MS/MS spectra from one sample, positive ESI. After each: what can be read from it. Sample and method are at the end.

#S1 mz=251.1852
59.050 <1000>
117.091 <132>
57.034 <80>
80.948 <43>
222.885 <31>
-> [M+H]+ of C12H26O5; best candidate, uncertain: Tetrapropylene glycol, CC(O)COC(C)COC(C)COC(C)CO. Elutes at 130 s.
Annotated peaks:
  57.034 C3H5O+ (C9H22O4 lost)
  59.050 C3H7O+ (C9H20O4 lost)
  117.091 C6H13O2+ (C6H14O3 lost)
Structure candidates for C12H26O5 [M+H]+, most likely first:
  Tetrapropylene glycol, CC(O)COC(C)COC(C)COC(C)CO 0.52
  CC(O)COCC(C)OC(C)COCC(C)O 0.07
  1-[2-[2-(2-hydroxypropoxy)propoxy]propoxy]propan-2-ol, CC(O)COCC(C)OCC(C)OCC(C)O 0.06
  3-[3-[3-(3-hydroxypropoxy)propoxy]propoxy]propan-1-ol, OCCCOCCCOCCCOCCCO 0.04
  not listed 0.31

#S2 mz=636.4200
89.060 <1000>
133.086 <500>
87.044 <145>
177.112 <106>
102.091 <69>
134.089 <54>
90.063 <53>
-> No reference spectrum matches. Candidate ion formulas, none certain: C34H58N3O8+, score 0.08. Small ions: 133.086 C6H13O3+, 102.091 C5H12NO+, 89.060 C4H9O2+, 87.044 C4H7O2+. Commonly read as 133.086 (polyethylene glycol unit), 89.060 (polyethylene glycol unit), though other structures fit. Elutes at 131 s.

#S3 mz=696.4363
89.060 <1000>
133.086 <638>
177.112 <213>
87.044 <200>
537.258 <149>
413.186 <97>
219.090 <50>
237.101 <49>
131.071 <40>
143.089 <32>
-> Likely HO-PEG15-OH, OCCOCCOCCOCCOCCOCCOCCOCCOCCOCCOCCOCCOCCOCCOCCO (C30H62O16, [M+NH4]+). Class: Organooxygen compounds. Elutes at 136 s.
Annotated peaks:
  87.044 C4H7O2+
  89.060 C4H9O2+ (*CCOCCO)
  133.086 C6H13O3+ (*CCOCCOCCO)
  177.112 C8H17O4+ (*CCOCCOCCOCCO)
Structure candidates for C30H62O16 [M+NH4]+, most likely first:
  HO-PEG15-OH, OCCOCCOCCOCCOCCOCCOCCOCCOCCOCCOCCOCCOCCOCCOCCO 0.87
  not listed 0.13

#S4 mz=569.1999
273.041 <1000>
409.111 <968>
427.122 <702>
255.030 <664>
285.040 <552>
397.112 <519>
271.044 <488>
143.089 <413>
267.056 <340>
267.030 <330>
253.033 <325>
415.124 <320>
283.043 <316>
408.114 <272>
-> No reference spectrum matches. No confident formula. Elutes at 137 s.

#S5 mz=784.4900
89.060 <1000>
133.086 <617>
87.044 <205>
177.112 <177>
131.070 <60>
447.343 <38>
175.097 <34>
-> Likely HO-PEG17-OH, OCCOCCOCCOCCOCCOCCOCCOCCOCCOCCOCCOCCOCCOCCOCCOCCOCCO (C34H70O18, [M+NH4]+). Class: Organooxygen compounds. Elutes at 140 s.
Annotated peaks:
  87.044 C4H7O2+
  89.060 C4H9O2+ (*CCOCCO)
  131.070 C6H11O3+
  133.086 C6H13O3+ (*CCOCCOCCO)
  177.112 C8H17O4+ (*CCOCCOCCOCCO)
Structure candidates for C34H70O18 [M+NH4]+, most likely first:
  HO-PEG17-OH, OCCOCCOCCOCCOCCOCCOCCOCCOCCOCCOCCOCCOCCOCCOCCOCCOCCO 0.87
  not listed 0.13

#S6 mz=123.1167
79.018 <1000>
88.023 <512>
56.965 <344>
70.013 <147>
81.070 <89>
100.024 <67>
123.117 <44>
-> Ion formula probably C9H15+. Much of the strong signal is not assigned to this ion. Elutes at 144 s.

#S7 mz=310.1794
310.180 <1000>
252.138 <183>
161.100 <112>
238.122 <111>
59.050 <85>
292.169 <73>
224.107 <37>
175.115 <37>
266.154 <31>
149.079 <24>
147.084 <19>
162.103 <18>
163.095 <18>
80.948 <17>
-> Ion formula probably C20H24NO2+. A better scan would help confirm this. Elutes at 144 s.
Annotated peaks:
  59.050 C3H7O+
  224.107 C15H14NO+ (C5H10O lost)
  238.122 C16H16NO+ (C4H8O lost)
  252.138 C17H18NO+ (C3H6O lost)
  266.154 C18H20NO+ (C2H4O lost)
  292.169 C20H22NO+ (H2O lost)
  310.180 C20H24NO2+ (precursor)

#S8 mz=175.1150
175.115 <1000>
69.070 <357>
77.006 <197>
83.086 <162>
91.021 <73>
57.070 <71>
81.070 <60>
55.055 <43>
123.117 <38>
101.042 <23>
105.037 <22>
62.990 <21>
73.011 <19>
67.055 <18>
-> C9H19OS+; most likely C9H18OS as [M+H]+. No structure assigned. Elutes at 146 s.
Annotated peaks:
  55.055 C4H7+ (C5H12OS lost)
  57.070 C4H9+ (C5H10OS lost)
  62.990 CH3OS+ (C8H16 lost)
  67.055 C5H7+ (C4H12OS lost)
  69.070 C5H9+ (C4H10OS lost)
  73.011 C3H5S+ (C6H14O lost)
  77.006 C2H5OS+ (C7H14 lost)
  81.070 C6H9+ (C3H10OS lost)
  83.086 C6H11+ (C3H8OS lost)
  91.021 C3H7OS+ (C6H12 lost)
  101.042 C5H9S+ (C4H10O lost)
  105.037 C4H9OS+ (C5H10 lost)
  123.117 C9H15+ (H4OS lost)
  175.115 C9H19OS+ (precursor)

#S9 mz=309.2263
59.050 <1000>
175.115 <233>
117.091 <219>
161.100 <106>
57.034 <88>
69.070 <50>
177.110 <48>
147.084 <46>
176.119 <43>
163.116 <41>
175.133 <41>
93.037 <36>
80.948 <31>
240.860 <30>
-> C15H33O6+; most likely C15H32O6 as [M+H]+. No structure assigned. Class: Organooxygen compounds. A better scan would help confirm this. Elutes at 149 s.
Annotated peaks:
  57.034 C3H5O+
  59.050 C3H7O+
  69.070 C5H9+
  117.091 C6H13O2+ (C9H20O4 lost)
  175.133 C9H19O3+ (C6H14O3 lost)
Structure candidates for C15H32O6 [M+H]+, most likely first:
  PPG (5), CC(O)COC(C)COC(C)COC(C)COC(C)CO 0.27
  CC(O)COCC(C)OC(C)COCC(C)OC(C)CO 0.04
  CC(O)COC(C)COCC(C)OCC(C)OCC(C)O 0.03
  not listed 0.66

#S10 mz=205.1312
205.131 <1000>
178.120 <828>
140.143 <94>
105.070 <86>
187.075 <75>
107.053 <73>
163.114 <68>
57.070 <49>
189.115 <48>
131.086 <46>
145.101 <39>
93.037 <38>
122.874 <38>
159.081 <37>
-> The ion is C10H18N2NaO+. A better scan would help confirm this. Elutes at 151 s.
Annotated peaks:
  57.070 C4H9+ (C6H9N2NaO lost)
  105.070 C8H9+ (C2H9N2NaO lost)
  131.086 C10H11+ (H7N2NaO lost)
  140.143 C9H18N+ (CNNaO lost)
  178.120 C9H17NNaO+ (HCN lost)
  205.131 C10H18N2NaO+ (precursor)

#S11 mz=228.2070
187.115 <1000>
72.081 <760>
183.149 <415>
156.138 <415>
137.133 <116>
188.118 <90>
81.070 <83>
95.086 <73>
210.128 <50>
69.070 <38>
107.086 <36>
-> The ion is C12H26N3O+. A better scan would help confirm this. Elutes at 151 s.
Annotated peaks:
  72.081 C4H10N+ (C8H16N2O lost)
  81.070 C6H9+ (C6H17N3O lost)
  95.086 C7H11+ (C5H15N3O lost)
  137.133 C10H17+ (C2H9N3O lost)
  156.138 C9H18NO+ (C3H8N2 lost)
  183.149 C10H19N2O+ (C2H7N lost)

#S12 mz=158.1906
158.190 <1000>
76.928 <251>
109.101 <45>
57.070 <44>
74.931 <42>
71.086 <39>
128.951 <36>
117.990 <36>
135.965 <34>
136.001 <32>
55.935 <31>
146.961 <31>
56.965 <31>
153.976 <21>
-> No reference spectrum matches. No confident formula. Small ions: 71.086 C5H11+, 57.070 C4H9+. Elutes at 155 s.

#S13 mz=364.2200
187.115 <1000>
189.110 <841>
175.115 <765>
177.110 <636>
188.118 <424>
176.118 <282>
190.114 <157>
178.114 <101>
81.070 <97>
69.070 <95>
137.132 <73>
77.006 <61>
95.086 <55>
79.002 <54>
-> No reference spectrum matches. No confident formula. Small ions: 137.132 C10H17+, 95.086 C7H11+, 81.070 C6H9+, 69.070 C5H9+. Elutes at 156 s.

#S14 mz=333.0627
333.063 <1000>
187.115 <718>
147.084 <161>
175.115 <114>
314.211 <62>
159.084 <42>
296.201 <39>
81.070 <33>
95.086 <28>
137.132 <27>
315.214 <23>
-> The ion is C12H14N4NaO4S+. This ion alone may not settle the call. Elutes at 157 s.

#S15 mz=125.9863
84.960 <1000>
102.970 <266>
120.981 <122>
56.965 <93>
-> Probably not a sample metabolite as such: calcium adduct ion, CaC3H4NO2+. Elutes at 159 s.

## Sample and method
Source given for the study: environmental samples
Instrument: Q Exactive
Preparation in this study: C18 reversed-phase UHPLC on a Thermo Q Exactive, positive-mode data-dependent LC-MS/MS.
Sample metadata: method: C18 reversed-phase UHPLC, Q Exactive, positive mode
Study: EMP 500 Metabolomics
Accession: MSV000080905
